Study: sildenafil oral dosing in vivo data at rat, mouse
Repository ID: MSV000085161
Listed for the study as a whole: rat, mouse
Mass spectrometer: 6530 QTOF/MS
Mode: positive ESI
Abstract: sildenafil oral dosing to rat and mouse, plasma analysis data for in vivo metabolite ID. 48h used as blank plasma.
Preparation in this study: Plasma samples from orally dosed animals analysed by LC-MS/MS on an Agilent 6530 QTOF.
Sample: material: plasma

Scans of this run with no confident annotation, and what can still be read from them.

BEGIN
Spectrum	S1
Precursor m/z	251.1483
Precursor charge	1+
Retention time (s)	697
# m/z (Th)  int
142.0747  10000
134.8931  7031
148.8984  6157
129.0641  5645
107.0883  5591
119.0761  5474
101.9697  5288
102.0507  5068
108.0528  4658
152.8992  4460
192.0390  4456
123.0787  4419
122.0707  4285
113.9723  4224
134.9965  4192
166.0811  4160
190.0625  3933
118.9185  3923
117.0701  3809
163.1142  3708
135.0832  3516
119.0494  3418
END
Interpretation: Small ions: 122.0707 C6H8N3+, 117.0701 C9H9+.

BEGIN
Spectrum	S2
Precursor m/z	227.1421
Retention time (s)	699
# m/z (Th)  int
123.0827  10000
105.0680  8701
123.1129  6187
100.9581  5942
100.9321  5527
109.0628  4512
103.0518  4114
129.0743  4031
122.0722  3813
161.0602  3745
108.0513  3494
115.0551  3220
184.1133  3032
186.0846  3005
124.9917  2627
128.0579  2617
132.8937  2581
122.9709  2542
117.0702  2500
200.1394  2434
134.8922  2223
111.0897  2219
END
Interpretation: Small ions: 117.0702 C9H9+, 115.0551 C9H7+.

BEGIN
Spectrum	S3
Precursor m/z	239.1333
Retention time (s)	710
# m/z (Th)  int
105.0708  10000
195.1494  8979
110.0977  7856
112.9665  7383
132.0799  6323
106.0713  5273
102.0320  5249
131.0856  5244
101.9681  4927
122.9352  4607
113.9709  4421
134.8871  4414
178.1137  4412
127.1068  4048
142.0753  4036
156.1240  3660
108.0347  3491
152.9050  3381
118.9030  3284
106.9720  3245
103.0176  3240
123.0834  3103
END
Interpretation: Small ions: 105.0708 C8H9+.

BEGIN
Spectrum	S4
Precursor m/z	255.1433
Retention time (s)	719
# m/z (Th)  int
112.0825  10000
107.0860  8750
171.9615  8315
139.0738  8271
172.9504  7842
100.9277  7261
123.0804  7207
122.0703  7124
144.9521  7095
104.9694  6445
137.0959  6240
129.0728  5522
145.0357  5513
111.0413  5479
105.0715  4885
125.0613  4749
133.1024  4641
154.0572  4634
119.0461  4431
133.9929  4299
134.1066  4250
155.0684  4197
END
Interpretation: Small ions: 107.0860 C8H11+.

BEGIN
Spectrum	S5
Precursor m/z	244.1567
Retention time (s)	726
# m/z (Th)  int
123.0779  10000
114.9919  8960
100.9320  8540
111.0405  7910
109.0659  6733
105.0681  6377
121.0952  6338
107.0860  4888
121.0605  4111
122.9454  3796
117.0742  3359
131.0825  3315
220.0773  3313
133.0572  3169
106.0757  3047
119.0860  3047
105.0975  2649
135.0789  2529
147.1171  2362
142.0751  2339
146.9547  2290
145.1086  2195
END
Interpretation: Small ions: 107.0860 C8H11+.

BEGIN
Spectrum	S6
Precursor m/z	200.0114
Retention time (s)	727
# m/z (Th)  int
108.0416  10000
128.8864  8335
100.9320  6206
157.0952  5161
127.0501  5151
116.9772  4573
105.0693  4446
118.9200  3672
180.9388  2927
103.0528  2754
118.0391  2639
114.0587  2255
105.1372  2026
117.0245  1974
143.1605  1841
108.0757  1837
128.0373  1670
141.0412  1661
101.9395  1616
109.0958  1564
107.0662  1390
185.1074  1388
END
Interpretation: Unassigned.

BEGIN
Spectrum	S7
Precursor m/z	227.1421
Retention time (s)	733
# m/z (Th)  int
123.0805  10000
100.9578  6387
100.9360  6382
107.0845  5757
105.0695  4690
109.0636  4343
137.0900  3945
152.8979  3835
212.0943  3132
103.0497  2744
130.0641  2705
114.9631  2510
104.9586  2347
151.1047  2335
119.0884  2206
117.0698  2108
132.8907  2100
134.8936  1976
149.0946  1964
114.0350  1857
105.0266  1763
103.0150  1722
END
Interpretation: Precursor loses C6H6 to 149.0946. Small ions: 117.0698 C9H9+, 105.0695 C8H9+.

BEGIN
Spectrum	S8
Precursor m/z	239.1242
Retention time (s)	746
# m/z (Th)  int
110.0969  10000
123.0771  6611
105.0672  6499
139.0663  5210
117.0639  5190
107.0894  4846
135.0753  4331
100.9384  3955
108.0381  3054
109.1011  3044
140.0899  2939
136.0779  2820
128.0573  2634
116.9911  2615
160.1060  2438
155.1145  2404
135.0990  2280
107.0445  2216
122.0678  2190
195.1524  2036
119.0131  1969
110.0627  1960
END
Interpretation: Small ions: 109.1011 C8H13+.

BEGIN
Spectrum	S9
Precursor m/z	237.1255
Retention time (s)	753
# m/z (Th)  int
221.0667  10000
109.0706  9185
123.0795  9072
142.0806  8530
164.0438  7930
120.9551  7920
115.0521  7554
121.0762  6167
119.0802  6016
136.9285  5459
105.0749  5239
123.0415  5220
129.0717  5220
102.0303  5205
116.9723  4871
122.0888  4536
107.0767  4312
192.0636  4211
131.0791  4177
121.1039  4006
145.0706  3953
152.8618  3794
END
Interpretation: Small ions: 121.0762 C7H9N2+.

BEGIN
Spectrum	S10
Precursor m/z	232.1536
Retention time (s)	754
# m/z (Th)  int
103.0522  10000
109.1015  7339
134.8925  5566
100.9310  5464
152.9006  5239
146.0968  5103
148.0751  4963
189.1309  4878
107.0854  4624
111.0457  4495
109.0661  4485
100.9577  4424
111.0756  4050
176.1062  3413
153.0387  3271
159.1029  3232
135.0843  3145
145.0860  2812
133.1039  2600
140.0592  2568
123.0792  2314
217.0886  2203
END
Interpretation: Small ions: 145.0860 C7H13O3+, 109.1015 C8H13+.

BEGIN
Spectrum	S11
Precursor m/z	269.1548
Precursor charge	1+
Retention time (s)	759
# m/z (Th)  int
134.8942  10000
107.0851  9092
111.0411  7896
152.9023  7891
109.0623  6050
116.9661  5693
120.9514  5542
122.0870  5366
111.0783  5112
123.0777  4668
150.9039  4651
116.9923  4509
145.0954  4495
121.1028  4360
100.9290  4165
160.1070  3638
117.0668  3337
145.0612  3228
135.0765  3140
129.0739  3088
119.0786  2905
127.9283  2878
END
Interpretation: Small ions: 107.0851 C8H11+.

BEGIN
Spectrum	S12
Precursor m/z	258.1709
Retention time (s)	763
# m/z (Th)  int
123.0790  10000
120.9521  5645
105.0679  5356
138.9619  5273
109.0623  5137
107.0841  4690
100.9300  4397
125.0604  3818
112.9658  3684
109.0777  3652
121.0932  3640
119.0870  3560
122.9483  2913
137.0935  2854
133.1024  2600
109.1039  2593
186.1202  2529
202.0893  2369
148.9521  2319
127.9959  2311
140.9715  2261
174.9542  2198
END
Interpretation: Small ions: 125.0604 C7H9O2+.

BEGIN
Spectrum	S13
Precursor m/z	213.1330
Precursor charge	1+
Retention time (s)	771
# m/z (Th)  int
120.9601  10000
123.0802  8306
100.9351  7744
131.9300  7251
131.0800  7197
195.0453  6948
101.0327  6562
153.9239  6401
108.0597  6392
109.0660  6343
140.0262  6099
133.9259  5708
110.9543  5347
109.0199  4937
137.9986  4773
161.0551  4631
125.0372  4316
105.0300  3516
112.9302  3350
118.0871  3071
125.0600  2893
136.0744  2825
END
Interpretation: Small ions: 118.0871 C5H12NO2+.

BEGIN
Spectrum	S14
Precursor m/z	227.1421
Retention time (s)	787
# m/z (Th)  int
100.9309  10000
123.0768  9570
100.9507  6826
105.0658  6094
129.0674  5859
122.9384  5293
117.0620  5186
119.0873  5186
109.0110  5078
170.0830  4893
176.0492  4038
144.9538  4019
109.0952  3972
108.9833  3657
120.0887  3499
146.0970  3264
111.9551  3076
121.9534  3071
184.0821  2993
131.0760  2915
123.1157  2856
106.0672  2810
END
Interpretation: Not annotated.

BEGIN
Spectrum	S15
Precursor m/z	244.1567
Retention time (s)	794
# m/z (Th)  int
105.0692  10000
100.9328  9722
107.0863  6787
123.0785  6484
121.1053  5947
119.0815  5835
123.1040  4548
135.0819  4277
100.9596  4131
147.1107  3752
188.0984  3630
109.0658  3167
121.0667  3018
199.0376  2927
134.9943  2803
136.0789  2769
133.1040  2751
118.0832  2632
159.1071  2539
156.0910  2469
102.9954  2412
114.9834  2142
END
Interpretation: Small ions: 107.0863 C8H11+.

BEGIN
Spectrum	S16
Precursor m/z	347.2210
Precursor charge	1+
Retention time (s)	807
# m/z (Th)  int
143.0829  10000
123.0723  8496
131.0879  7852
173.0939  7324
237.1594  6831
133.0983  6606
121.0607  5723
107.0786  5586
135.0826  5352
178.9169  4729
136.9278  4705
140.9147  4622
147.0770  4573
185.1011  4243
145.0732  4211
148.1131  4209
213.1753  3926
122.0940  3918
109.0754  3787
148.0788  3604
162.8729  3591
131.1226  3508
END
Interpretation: Ion formula probably C21H31O4+. Much of the strong signal is not assigned to this ion.

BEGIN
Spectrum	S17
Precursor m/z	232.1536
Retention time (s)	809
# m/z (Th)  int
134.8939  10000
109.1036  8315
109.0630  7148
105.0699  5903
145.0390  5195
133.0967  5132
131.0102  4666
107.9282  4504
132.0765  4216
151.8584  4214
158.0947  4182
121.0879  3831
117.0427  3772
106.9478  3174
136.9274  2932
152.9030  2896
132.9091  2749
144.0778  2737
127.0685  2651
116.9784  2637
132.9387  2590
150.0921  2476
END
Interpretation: No confident match or formula.

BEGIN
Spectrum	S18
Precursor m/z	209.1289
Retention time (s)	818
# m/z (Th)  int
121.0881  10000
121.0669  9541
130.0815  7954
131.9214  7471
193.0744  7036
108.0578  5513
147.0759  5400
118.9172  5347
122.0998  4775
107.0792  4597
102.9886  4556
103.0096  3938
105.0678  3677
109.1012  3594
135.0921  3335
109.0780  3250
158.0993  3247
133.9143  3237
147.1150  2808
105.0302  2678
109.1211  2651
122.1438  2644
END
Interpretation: Small ions: 135.0921 C8H11N2+, 109.1012 C8H13+.

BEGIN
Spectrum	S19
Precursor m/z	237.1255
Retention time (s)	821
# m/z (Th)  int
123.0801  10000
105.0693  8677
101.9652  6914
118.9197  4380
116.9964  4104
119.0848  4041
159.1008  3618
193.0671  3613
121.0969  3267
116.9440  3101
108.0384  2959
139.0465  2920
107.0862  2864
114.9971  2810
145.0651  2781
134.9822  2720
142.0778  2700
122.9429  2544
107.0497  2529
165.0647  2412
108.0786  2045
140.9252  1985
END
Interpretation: Small ions: 121.0969 C4H13N2O2+, 119.0848 C9H11+, 107.0862 C8H11+, 107.0497 C7H7O+, 105.0693 C8H9+.

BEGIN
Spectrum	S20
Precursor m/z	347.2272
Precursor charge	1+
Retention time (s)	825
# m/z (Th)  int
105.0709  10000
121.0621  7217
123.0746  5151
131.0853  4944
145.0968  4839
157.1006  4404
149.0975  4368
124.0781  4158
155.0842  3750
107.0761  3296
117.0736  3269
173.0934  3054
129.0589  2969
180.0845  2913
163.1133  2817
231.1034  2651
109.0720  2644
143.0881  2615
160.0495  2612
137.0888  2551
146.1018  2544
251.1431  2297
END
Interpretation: Small ions: 145.0968 C6H13N2O2+, 131.0853 C10H11+.

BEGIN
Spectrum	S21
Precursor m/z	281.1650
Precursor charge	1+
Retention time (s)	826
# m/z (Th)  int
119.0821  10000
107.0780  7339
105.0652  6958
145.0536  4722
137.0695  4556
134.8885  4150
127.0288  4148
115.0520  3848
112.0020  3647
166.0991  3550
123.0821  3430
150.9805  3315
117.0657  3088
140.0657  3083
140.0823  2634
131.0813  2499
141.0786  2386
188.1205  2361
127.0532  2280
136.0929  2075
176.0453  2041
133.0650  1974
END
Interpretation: Ion formula probably C18H21N2O+. Much of the strong signal is not assigned to this ion.

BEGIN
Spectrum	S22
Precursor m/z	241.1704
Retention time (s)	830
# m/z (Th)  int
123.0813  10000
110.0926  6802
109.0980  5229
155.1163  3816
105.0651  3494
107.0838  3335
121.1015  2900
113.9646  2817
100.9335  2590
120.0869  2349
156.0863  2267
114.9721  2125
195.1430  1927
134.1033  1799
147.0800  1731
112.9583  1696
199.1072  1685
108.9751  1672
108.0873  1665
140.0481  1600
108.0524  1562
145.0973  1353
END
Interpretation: Small ions: 121.1015 C9H13+.
